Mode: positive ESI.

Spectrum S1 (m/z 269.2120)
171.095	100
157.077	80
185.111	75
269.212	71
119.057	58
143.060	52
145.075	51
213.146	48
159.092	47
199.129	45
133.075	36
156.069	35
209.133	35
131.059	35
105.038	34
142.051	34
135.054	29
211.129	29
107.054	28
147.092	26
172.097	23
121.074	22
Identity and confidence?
Formula: undetermined. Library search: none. Retention time: 212 s.

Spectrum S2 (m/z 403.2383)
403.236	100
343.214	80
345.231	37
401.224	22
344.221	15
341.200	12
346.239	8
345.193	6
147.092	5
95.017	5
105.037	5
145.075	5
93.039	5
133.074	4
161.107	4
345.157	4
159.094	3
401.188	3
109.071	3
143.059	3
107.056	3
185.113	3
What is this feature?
Small ions: 161.107 C10H13N2+, 147.092 C9H11N2+, 145.075 C9H9N2+. Formula: undetermined. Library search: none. Retention time: 203 s.

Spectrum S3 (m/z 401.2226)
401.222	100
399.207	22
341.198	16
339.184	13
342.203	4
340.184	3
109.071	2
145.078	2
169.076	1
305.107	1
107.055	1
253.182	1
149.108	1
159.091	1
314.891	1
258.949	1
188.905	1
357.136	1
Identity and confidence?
Small ions: 169.076 C11H9N2+, 159.091 C10H11N2+, 149.108 C9H13N2+. Formula: undetermined. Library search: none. Retention time: 125 s.

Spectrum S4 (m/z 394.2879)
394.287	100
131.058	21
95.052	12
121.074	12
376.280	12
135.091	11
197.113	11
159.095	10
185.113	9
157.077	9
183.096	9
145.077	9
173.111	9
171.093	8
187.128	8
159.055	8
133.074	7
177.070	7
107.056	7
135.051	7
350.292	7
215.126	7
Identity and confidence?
Small ions: 157.077 C10H9N2+. Formula: undetermined. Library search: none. Retention time: 129 s.

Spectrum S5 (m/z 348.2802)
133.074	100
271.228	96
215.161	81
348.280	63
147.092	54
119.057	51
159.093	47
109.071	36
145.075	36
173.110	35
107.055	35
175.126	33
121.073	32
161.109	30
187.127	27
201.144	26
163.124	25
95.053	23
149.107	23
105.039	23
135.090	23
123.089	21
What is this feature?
Small ions: 147.092 C9H11N2+. Formula: undetermined. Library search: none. Retention time: 315 s.

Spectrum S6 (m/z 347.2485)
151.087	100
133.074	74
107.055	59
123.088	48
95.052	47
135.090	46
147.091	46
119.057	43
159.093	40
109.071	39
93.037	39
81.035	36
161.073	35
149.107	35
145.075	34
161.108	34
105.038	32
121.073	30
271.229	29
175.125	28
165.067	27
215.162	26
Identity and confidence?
Small ions: 149.107 C9H13N2+, 147.091 C9H11N2+. Formula: undetermined. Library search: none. Retention time: 359 s.

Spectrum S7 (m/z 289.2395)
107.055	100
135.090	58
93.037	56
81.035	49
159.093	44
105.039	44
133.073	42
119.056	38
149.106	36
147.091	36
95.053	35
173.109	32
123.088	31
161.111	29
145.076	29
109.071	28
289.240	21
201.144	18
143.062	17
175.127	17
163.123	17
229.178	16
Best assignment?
Small ions: 163.123 C10H15N2+, 147.091 C9H11N2+, 145.076 C9H9N2+. Formula: undetermined. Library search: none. Retention time: 186 s.

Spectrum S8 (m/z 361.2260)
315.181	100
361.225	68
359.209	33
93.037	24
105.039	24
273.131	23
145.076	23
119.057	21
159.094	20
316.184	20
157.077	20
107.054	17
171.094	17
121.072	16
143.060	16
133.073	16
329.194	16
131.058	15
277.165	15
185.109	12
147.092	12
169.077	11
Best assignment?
Small ions: 157.077 C10H9N2+, 147.092 C9H11N2+, 145.076 C9H9N2+. Formula: undetermined. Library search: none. Retention time: 224 s.

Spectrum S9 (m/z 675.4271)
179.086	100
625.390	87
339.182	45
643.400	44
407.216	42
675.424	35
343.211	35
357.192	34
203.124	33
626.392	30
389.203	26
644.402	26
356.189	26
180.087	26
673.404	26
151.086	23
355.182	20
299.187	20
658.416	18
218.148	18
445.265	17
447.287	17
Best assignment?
Neutral losses: CH4O to 643.400. Small ions: 151.086 C8H11N2O+. Formula: undetermined. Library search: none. Retention time: 450 s.

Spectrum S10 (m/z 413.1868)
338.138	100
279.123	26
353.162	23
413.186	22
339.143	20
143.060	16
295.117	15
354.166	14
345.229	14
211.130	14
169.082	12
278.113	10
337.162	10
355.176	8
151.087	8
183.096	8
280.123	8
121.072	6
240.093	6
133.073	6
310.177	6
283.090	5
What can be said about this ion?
Small ions: 151.087 C8H11N2O+, 143.060 C9H7N2+. Formula: undetermined. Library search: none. Retention time: 251 s.

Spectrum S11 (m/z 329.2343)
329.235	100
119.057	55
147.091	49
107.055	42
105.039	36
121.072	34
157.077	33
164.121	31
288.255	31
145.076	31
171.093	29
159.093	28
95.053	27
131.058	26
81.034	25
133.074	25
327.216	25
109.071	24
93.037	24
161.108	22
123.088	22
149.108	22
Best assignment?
Small ions: 149.108 C9H13N2+, 147.091 C9H11N2+, 145.076 C9H9N2+. Formula: undetermined. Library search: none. Retention time: 328 s.

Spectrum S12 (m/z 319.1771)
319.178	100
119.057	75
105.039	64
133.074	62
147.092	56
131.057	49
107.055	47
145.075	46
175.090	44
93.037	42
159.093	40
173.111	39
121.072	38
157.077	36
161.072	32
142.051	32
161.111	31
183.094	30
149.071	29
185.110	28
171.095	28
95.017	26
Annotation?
Small ions: 147.092 C9H11N2+, 145.075 C9H9N2+. Formula: undetermined. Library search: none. Retention time: 231 s.

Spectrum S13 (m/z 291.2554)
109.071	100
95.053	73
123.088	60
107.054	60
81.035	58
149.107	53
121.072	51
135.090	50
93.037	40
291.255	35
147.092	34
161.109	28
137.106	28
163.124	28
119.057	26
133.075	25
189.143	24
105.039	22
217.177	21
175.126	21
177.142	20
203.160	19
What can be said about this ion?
Small ions: 147.092 C9H11N2+. Formula: undetermined. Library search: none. Retention time: 296 s.

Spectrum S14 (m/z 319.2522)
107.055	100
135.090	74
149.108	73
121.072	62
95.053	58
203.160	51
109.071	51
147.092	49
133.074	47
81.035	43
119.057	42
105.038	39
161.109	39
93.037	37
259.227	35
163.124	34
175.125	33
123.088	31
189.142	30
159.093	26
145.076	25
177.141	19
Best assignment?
Formula: undetermined. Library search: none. Retention time: 366 s.

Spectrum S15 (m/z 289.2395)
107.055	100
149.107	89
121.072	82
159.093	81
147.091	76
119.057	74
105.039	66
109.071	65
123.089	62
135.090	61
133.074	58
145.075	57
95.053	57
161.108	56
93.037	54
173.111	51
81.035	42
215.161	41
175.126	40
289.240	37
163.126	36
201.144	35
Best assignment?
Small ions: 149.107 C9H13N2+, 147.091 C9H11N2+. Formula: undetermined. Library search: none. Retention time: 360 s.

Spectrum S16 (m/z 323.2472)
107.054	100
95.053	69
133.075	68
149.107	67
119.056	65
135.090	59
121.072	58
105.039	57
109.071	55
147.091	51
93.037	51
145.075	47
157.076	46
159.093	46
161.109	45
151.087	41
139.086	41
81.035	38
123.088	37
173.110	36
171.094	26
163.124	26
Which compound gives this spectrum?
Small ions: 157.076 C10H9N2+, 149.107 C9H13N2+. Formula: undetermined. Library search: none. Retention time: 229 s.

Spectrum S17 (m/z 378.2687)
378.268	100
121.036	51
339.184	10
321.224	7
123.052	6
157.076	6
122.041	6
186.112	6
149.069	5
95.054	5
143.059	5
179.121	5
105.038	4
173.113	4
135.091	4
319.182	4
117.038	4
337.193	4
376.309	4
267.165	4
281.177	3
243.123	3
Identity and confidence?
Small ions: 157.076 C10H9N2+, 135.091 C8H11N2+. Formula: undetermined. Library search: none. Retention time: 442 s.

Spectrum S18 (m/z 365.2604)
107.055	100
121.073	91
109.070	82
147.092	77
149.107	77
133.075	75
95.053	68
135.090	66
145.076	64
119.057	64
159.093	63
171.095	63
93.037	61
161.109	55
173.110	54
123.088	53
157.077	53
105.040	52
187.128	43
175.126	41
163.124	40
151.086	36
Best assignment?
Small ions: 149.107 C9H13N2+, 147.092 C9H11N2+, 145.076 C9H9N2+. Formula: undetermined. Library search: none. Retention time: 232 s.

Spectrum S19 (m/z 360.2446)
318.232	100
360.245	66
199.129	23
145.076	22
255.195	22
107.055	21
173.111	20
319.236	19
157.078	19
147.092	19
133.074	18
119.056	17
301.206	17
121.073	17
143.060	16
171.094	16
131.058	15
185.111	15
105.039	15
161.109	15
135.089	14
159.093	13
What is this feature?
Small ions: 147.092 C9H11N2+, 145.076 C9H9N2+. Formula: undetermined. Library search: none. Retention time: 295 s.

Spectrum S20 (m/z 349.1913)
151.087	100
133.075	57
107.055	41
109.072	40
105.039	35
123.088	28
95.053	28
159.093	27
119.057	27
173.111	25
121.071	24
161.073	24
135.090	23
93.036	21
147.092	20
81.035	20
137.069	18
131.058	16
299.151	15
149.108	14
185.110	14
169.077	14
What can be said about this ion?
Small ions: 147.092 C9H11N2+. Formula: undetermined. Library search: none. Retention time: 277 s.

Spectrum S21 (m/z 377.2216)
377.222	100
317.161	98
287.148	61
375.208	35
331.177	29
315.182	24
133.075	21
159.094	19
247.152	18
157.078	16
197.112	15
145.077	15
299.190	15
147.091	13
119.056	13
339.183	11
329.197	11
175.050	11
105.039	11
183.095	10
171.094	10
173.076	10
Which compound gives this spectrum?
Small ions: 147.091 C9H11N2+. Formula: undetermined. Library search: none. Retention time: 228 s.

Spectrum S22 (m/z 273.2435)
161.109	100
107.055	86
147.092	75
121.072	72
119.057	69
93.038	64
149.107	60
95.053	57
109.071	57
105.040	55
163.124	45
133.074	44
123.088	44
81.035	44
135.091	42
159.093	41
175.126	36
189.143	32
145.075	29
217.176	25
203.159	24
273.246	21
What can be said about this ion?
Formula: undetermined. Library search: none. Retention time: 451 s.

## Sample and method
Source: Sarcophyton glaucum
Acquired on: maXis
Latitude and longitude as deposited: 7.27 N, 134.53 E
Material: soft coral crude extract
Setting: Short Drop-Off
Method: C18 reverse phase, ESI positive, maXis
Strain: S. glaucum clade F
Extract: dichloromethane-methanol (1:1)
Title: Sarcophyton coral samples from Palau
